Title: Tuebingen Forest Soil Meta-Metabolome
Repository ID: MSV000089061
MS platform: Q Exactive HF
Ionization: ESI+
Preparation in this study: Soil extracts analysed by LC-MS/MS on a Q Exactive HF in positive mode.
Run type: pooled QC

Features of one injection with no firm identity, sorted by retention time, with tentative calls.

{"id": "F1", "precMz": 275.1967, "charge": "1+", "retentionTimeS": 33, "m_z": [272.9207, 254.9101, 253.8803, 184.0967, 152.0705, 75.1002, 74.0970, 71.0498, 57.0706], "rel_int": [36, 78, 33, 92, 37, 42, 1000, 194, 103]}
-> Ion C13H27N2O4+, likely [M+H]+ of C13H26N2O4; structure open.
Structure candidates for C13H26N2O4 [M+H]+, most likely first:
- Tybamate, CCCCNC(=O)OCC(C)(CCC)COC(N)=O 21%
- CC(C)CNC(=O)CCNC(=O)C(O)C(C)(C)CO 4%
- other 75%
Peak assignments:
- 57.0706 C4H9+
- 71.0498 C4H7O+
- 74.0970 C4H12N+

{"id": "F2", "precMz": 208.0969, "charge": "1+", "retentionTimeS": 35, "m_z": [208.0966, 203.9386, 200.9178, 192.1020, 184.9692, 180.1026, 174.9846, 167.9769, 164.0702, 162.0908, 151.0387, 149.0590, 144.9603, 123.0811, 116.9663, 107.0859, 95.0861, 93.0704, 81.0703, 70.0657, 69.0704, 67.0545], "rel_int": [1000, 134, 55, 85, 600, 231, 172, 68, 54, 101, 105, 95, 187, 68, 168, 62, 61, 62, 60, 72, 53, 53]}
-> Ion formula probably C11H14NO3+.

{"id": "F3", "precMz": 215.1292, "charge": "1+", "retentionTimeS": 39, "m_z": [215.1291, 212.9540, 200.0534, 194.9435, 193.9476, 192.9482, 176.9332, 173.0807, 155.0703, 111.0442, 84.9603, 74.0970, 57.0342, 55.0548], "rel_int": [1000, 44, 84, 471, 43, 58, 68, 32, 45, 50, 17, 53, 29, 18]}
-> By mass alone: 155.0703 C8H11O3+, 111.0442 C6H7O2+, 74.0970 C4H12N+. No confident formula. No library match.
